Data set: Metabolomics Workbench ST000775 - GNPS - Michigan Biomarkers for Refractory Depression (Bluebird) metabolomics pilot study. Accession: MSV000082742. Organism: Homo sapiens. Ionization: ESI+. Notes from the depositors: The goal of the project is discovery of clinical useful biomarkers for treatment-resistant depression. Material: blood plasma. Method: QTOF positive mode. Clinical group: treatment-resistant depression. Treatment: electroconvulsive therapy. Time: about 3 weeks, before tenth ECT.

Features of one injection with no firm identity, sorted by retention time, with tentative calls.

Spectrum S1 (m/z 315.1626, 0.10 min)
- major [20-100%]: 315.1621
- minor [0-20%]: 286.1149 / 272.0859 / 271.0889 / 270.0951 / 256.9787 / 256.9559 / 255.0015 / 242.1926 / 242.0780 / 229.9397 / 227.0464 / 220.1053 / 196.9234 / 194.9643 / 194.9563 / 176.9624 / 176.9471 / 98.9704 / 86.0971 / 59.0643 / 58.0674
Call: Tentatively Clomipramine, CN(C)CCCN1c2ccccc2CCc2ccc(Cl)cc21 (C19H23ClN2, [M+H]+).

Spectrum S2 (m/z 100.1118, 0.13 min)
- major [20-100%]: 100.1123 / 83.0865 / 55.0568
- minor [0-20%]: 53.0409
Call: The ion is C6H14N+.

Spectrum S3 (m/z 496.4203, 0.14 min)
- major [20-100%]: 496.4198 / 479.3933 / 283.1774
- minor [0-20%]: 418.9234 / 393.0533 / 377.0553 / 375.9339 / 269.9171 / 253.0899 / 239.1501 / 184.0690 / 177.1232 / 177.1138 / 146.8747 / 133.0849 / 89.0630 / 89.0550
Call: Ion formula probably C26H58NO7+. The call may need more than this one scan.

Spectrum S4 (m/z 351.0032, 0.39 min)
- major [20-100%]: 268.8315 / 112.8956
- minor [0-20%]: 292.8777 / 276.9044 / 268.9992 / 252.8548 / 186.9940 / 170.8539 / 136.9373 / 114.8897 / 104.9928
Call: Reads as inorganic or metal-containing ion.

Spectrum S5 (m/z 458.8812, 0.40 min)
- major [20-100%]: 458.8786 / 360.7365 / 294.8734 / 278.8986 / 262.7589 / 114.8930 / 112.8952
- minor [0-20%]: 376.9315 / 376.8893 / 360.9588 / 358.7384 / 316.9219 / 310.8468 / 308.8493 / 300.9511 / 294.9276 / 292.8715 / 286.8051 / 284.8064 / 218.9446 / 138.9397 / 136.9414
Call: Reads as inorganic or metal-containing ion.

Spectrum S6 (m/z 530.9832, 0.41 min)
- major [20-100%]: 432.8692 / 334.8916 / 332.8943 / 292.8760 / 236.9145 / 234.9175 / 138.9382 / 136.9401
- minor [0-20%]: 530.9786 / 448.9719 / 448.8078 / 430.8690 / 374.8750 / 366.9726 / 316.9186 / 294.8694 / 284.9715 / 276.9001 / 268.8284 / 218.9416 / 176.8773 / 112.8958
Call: Reads as inorganic or metal-containing ion.

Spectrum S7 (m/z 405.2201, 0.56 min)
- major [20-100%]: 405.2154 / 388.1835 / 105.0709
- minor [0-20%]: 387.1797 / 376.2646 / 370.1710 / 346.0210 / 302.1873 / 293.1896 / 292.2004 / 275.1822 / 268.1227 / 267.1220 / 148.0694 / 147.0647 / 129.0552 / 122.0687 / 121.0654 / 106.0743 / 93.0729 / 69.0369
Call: By mass alone: 121.0654 C8H9O+, 105.0709 C8H9+. Tentative formulas, best first: C22H33N2O3S+ (68% of fragment height). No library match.

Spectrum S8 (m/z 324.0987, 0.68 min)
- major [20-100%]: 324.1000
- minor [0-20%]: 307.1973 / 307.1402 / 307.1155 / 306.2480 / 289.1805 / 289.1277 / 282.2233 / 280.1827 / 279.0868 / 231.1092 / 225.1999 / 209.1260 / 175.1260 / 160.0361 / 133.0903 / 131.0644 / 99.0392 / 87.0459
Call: The ion is C17H19KNO3+. This ion alone may not settle the call.

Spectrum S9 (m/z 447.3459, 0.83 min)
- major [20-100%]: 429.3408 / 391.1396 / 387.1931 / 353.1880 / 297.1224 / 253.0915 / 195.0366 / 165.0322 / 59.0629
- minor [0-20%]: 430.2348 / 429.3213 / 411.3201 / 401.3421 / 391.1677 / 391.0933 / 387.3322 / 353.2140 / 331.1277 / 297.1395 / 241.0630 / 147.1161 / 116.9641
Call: Ion formula probably C28H47O4+. The call may need more than this one scan.

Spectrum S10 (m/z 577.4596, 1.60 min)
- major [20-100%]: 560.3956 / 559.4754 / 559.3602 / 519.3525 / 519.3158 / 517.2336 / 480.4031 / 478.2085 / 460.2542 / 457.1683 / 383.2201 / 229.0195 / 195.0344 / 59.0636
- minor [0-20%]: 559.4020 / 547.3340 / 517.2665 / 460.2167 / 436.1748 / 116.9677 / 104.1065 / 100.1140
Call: By mass alone: 104.1065 C5H14NO+. No confident formula. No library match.

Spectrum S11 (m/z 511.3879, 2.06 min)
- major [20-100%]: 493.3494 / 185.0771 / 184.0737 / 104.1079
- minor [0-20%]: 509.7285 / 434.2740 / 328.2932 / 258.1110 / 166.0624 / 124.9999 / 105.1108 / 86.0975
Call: C25H56N2O6P+; most likely C25H52NO6P as [M+NH4]+. No structure assigned. Class: Glycerophospholipids.
Peaks:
  m/z 86.0975 C5H12N+
  m/z 104.1079 C5H14NO+
  m/z 124.9999 C2H6O4P+
  m/z 184.0737 C5H15NO4P+

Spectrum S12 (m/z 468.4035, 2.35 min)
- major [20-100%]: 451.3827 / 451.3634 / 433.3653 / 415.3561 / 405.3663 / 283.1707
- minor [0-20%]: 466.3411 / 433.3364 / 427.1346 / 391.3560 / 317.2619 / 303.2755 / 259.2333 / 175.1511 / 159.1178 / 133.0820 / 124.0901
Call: Tentative formulas, best first: C28H54NO4+ (52% of fragment height). If C28H54NO4+: main product ions: 433.3653 C28H49O3+, 415.3561 C28H47O2+, 391.3560 C26H47O2+. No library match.

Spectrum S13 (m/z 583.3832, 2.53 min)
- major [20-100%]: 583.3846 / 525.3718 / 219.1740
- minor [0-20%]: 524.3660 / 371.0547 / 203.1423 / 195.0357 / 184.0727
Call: Ion formula probably C33H51N4O5+.
Peaks:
  m/z 219.1740 C15H23O+
  m/z 525.3718 C32H49N2O4+ loss of CH2N2O
  m/z 583.3846 C33H51N4O5+ (precursor)
Ranked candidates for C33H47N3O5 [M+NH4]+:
  CC(C)(C)c1cc(Cn2c(=O)[nH]c(=O)n(Cc3cc(C(C)(C)C)c(O)c(C(C)(C)C)c3)c2=O)cc(C(C)(C)C)c1O, p=0.46
  something else, p=0.54

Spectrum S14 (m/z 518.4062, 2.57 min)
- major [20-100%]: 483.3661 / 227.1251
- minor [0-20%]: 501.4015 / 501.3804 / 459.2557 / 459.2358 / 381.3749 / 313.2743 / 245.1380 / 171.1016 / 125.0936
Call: Ion formula probably C28H56NO7+.
Peaks:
  m/z 171.1016 C9H15O3+
  m/z 245.1380 C12H21O5+
  m/z 313.2743 C19H37O3+
  m/z 483.3661 C28H51O6+ loss of H2O + NH3
  m/z 501.3804 C28H53O7+ loss of NH3

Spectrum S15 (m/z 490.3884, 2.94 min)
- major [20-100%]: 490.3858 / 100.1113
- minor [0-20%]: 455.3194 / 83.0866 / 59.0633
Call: Ion formula probably C30H52NO4+.
Peaks:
  m/z 83.0866 C6H11+
  m/z 100.1113 C6H14N+
  m/z 490.3858 C30H52NO4+ (precursor)
